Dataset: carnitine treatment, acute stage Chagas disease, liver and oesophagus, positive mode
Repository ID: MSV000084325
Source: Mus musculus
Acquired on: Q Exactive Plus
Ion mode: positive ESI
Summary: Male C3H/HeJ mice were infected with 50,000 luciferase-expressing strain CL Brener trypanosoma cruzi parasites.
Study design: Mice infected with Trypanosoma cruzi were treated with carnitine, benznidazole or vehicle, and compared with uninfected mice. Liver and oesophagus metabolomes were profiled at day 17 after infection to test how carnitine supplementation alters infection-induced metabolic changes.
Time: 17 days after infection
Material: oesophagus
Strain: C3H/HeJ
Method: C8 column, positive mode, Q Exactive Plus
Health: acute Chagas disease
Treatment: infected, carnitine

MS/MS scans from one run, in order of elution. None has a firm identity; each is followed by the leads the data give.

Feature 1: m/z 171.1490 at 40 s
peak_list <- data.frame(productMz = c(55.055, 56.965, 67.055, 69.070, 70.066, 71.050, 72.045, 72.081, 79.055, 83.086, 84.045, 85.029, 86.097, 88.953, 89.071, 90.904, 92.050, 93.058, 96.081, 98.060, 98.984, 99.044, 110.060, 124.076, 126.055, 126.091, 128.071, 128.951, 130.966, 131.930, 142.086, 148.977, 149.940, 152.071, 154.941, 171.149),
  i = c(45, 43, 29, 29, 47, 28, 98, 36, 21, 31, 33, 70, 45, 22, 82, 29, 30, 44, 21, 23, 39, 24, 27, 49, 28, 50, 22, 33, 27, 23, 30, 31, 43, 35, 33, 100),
  annotation = c("C4H7+", NA, "C5H7+", "C5H9+", "C4H8N+", "C4H7O+", "C3H6NO+ loss of C6H13N", "C4H10N+ loss of C5H9NO", "C6H7+ loss of C3H12N2O", "C6H11+ loss of C3H8N2O", "C4H6NO+ loss of C5H13N", NA, "C5H12N+ loss of C4H7NO", NA, "C3H9N2O+ loss of C6H10", NA, "C6H6N+ loss of C3H13NO", "C6H7N+•", "C6H10N+ loss of C3H9NO", "C5H8NO+ loss of C4H11N", NA, NA, NA, NA, NA, "C7H12NO+ loss of C2H7N", NA, NA, NA, NA, NA, NA, NA, NA, NA, "precursor"))
-> Likely formula C9H18N2O ([M+H]+, ion C9H19N2O+).

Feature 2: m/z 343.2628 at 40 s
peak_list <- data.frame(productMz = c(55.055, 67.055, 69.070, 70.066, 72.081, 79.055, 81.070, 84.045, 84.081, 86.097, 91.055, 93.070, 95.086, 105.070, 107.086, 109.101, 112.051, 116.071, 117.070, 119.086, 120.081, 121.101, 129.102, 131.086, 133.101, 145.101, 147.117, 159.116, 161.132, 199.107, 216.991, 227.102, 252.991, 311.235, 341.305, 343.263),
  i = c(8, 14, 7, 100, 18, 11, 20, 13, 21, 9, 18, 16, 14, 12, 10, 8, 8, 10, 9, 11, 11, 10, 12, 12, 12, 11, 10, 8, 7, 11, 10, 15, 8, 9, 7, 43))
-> Low-mass fragments fit 161.132 C12H17+, 159.116 C12H15+, 147.117 C11H15+, 145.101 C11H13+, 133.101 C10H13+, 131.086 C10H11+, 121.101 C9H13+, 120.081 C8H10N+, 119.086 C9H11+, 117.070 C9H9+, 116.071 C5H10NO2+, 109.101 C8H13+, 107.086 C8H11+, 105.070 C8H9+, 95.086 C7H11+, 93.070 C7H9+, 91.055 C7H7+, 86.097 C5H12N+, 84.081 C5H10N+, 84.045 C4H6NO+, 81.070 C6H9+, 79.055 C6H7+, 72.081 C4H10N+, 70.066 C4H8N+, 69.070 C5H9+, 67.055 C5H7+, 55.055 C4H7+. No formula scored well. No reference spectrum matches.

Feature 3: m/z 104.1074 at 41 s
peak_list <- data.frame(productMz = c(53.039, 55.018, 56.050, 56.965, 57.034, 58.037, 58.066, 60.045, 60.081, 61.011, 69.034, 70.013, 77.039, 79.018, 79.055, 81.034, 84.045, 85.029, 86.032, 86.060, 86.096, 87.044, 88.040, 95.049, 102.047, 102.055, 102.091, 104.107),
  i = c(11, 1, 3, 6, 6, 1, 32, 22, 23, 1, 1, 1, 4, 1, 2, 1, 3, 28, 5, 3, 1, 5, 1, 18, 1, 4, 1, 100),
  annotation = c("C4H5+ loss of CH9NO", NA, "C3H6N+ loss of C2H8O", NA, "C3H5O+ loss of C2H9N", NA, "C3H8N+ loss of C2H6O", "C2H6NO+ loss of C3H8", "C3H10N+ loss of C2H4O", NA, NA, NA, NA, NA, NA, NA, NA, NA, NA, NA, NA, NA, NA, NA, NA, NA, NA, "precursor"))
-> Ion formula probably C5H14NO+. Possibly formed in the source.

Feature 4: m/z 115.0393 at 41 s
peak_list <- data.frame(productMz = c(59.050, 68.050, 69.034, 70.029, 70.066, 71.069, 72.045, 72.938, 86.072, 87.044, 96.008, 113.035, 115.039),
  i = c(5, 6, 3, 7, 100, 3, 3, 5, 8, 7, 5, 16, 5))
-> Low-mass fragments fit 87.044 C4H7O2+, 70.029 C3H4NO+, 59.050 C3H7O+. No formula scored well. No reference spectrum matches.

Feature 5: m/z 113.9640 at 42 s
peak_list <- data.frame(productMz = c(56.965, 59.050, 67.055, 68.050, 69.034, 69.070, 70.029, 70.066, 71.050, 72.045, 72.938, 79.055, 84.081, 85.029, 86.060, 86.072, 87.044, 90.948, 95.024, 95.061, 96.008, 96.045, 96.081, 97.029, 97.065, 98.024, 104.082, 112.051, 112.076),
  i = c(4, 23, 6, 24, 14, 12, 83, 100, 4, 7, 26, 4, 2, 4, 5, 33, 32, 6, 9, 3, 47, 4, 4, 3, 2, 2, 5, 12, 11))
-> Likely iron adduct ion: FeC2H4NO+. A better scan would help confirm this.

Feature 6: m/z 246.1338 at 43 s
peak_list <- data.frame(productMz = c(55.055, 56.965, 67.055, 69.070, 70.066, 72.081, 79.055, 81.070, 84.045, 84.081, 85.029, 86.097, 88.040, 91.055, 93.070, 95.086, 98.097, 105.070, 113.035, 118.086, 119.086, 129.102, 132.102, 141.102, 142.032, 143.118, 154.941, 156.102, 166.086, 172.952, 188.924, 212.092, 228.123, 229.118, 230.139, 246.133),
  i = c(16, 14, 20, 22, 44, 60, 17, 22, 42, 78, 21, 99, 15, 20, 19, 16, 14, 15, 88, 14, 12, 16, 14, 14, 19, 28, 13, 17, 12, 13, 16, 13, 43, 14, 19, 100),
  annotation = c("C4H7+", NA, "C5H7+", "C5H9+", "C4H8N+", "C4H10N+", "C6H7+", "C6H9+", "C4H6NO+", "C5H10N+", "C4H5O2+", "C5H12N+", "C3H6NO2+", "C7H7+", "C7H9+", "C7H11+", "C6H12N+", "C8H9+", NA, "C5H12NO2+", "C9H11+", NA, "C6H14NO2+", NA, NA, NA, NA, "C8H14NO2+ loss of C3H6O3", "C9H12NO2+ loss of C2H8O3", NA, NA, "C10H14NO4+ loss of CH6O", "C11H18NO4+ loss of H2O", NA, NA, "precursor"))
-> Likely formula C11H19NO5 ([M+H]+, ion C11H20NO5+). Class: Carboxylic acids and derivatives. A better scan would help confirm this.

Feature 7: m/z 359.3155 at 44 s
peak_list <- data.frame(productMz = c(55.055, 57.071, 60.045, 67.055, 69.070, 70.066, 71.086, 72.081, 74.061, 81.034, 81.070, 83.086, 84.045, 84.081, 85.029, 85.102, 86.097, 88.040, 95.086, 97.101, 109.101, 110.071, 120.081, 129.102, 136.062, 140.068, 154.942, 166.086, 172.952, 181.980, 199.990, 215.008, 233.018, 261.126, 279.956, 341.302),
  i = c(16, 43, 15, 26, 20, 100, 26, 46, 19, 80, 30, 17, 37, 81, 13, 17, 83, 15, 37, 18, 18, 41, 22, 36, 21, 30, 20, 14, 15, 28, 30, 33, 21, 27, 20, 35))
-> Low-mass fragments fit 120.081 C8H10N+, 109.101 C8H13+, 97.101 C7H13+, 95.086 C7H11+, 88.040 C3H6NO2+, 86.097 C5H12N+, 85.102 C6H13+, 85.029 C4H5O2+, 84.081 C5H10N+, 84.045 C4H6NO+, 83.086 C6H11+, 81.070 C6H9+, 81.034 C5H5O+, 74.061 C3H8NO+, 72.081 C4H10N+, 71.086 C5H11+, 70.066 C4H8N+, 69.070 C5H9+, 67.055 C5H7+, 60.045 C2H6NO+, 57.071 C4H9+, 55.055 C4H7+. No formula scored well. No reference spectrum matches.

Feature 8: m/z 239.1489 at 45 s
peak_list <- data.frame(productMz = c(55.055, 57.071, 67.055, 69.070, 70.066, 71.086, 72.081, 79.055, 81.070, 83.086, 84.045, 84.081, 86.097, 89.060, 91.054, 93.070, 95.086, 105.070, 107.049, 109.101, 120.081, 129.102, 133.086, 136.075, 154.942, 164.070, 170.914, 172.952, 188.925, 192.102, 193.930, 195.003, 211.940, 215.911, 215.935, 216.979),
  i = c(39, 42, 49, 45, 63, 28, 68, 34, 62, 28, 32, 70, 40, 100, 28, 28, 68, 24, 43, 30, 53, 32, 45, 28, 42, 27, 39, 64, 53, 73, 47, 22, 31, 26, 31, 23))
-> The ion at 120.081 would be the monomer if this is a proton-bound dimer. Low-mass fragments fit 120.081 C8H10N+, 89.060 C4H9O2+, 86.097 C5H12N+, 84.081 C5H10N+, 84.045 C4H6NO+, 72.081 C4H10N+, 71.086 C5H11+, 70.066 C4H8N+, 69.070 C5H9+, 67.055 C5H7+, 57.071 C4H9+, 55.055 C4H7+. No formula scored well. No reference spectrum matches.

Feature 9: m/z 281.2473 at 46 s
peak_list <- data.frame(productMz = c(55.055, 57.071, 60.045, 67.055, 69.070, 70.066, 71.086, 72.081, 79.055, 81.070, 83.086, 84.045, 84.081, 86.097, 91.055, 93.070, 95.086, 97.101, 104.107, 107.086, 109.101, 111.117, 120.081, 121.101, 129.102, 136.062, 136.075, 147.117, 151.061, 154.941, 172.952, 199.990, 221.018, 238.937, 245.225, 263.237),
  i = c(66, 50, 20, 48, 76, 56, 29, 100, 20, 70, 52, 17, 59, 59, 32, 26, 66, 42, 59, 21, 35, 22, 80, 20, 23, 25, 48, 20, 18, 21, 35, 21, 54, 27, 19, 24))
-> Precursor loses H2O to 263.237. Low-mass fragments fit 121.101 C9H13+, 111.117 C8H15+, 109.101 C8H13+, 107.086 C8H11+, 97.101 C7H13+, 95.086 C7H11+, 93.070 C7H9+, 83.086 C6H11+, 81.070 C6H9+, 79.055 C6H7+, 72.081 C4H10N+, 71.086 C5H11+, 70.066 C4H8N+, 69.070 C5H9+, 67.055 C5H7+, 60.045 C2H6NO+, 57.071 C4H9+, 55.055 C4H7+. No formula scored well. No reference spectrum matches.

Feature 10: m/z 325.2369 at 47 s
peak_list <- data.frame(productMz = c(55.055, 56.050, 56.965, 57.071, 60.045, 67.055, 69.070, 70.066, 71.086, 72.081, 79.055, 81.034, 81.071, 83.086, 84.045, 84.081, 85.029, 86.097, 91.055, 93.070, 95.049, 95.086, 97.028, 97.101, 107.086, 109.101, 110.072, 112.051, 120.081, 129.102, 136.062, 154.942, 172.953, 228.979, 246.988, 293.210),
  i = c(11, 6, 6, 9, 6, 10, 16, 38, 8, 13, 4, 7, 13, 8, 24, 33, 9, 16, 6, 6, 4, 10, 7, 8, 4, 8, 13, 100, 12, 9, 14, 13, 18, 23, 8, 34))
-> Low-mass fragments fit 120.081 C8H10N+, 109.101 C8H13+, 97.101 C7H13+, 95.086 C7H11+, 93.070 C7H9+, 91.055 C7H7+, 86.097 C5H12N+, 85.029 C4H5O2+, 84.081 C5H10N+, 84.045 C4H6NO+, 83.086 C6H11+, 81.071 C6H9+, 81.034 C5H5O+, 72.081 C4H10N+, 71.086 C5H11+, 70.066 C4H8N+, 69.070 C5H9+, 67.055 C5H7+, 60.045 C2H6NO+, 57.071 C4H9+, 56.050 C3H6N+, 55.055 C4H7+. No formula scored well. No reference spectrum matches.

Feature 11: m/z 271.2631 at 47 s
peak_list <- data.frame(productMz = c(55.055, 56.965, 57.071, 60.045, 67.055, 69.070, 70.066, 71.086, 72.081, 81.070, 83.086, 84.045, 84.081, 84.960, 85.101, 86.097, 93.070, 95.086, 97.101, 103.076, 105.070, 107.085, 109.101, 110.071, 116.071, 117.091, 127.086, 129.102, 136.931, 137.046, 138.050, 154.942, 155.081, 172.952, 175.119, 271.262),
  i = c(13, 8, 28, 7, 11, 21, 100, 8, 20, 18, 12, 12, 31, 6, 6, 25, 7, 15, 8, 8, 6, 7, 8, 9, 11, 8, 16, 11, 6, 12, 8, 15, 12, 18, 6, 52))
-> Low-mass fragments fit 97.101 C7H13+, 85.101 C6H13+, 83.086 C6H11+, 71.086 C5H11+, 70.066 C4H8N+, 69.070 C5H9+, 67.055 C5H7+, 60.045 C2H6NO+, 57.071 C4H9+, 55.055 C4H7+. No formula scored well. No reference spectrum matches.

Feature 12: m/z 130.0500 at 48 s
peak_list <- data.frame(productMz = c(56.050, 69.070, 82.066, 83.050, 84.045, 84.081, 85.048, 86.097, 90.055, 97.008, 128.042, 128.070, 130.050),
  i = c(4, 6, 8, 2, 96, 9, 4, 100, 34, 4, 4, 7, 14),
  annotation = c(NA, NA, NA, NA, "C4H6NO+ loss of CH2O2", NA, NA, NA, NA, NA, NA, NA, "precursor"))
-> Composition C5H8NO3+; not identified further. Class: Carboxylic acids and derivatives.

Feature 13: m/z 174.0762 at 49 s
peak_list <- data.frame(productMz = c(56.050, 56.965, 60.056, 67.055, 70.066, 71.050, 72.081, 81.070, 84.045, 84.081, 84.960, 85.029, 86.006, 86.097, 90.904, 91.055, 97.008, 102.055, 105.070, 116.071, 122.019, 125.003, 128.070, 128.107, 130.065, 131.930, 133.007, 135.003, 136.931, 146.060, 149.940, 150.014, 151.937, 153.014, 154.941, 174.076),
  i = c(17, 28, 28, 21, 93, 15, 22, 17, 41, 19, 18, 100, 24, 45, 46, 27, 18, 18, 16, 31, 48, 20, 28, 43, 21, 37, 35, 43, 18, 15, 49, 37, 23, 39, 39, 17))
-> Composition C7H12NO4+; not identified further. A better scan would help confirm this.

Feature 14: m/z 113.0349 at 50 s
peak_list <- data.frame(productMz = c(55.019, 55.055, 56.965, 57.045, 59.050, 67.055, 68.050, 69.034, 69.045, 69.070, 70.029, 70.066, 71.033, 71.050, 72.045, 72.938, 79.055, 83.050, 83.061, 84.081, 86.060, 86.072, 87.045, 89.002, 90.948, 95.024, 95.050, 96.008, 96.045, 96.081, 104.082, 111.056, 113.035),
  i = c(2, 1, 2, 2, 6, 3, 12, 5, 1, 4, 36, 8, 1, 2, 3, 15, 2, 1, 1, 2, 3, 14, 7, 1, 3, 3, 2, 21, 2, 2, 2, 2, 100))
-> [M+H]+ of C4H4N2O2; best candidate, uncertain: Uracil, O=c1cc[nH]c(=O)[nH]1.

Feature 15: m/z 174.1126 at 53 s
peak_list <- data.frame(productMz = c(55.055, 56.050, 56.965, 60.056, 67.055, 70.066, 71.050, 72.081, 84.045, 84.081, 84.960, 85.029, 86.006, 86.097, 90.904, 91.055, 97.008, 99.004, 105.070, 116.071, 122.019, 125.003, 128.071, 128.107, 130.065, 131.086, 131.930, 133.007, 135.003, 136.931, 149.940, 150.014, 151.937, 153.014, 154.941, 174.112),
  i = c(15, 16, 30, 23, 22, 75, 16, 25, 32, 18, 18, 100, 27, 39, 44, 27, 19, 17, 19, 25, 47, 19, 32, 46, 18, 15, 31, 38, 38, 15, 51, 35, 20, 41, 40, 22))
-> Ion formula probably C8H16NO3+. A better scan would help confirm this.

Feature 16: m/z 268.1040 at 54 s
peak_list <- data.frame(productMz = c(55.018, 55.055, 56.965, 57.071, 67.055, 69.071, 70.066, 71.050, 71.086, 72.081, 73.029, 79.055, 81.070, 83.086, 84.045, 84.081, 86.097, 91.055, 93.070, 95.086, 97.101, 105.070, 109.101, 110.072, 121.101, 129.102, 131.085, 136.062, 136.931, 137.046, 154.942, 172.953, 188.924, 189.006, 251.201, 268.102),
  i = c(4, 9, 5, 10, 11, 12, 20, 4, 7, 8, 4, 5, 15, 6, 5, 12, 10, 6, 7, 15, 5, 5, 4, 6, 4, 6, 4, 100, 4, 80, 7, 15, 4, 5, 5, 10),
  annotation = c(NA, "C4H7+", NA, "C4H9+", "C5H7+", "C5H9+", "C4H8N+", NA, "C5H11+", "C4H10N+", "C3H5O2+", "C6H7+", "C6H9+", "C6H11+", "C4H6NO+", "C5H10N+", NA, "C7H7+", "C7H9+", "C7H11+", "C7H13+", NA, NA, "C5H8N3+", NA, NA, NA, "C5H6N5+", NA, "C5H5N4O+", NA, NA, NA, NA, NA, "precursor"))
-> [M+H]+ of C10H13N5O4; a weak lead is Adenosine, Nc1ncnc2c1ncn2C1OC(CO)C(O)C1O or something close to it.
Chance of each structure for C10H13N5O4 [M+H]+: Adenosine, Nc1ncnc2c1ncn2C1OC(CO)C(O)C1O 0.36; 2-(hydroxymethyl)-5-(2-imino-1H-purin-9-yl)oxolane-3,4-diol, N=c1nc2c(c[nH]1)ncn2C1OC(CO)C(O)C1O 0.05; Nc1nncc2c1ncn2C1OC(CO)C(O)C1O 0.04; something else 0.55
